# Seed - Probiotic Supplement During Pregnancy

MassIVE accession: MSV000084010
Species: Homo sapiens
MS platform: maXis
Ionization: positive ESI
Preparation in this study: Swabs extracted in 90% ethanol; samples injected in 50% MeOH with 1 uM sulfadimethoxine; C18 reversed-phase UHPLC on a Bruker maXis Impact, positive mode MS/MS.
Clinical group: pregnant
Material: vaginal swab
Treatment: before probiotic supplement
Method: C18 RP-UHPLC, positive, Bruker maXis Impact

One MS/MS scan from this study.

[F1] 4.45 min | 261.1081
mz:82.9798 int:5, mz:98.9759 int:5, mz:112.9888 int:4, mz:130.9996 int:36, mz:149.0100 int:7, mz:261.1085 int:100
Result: The ion is C13H18NaO4+. This ion alone may not settle the call.
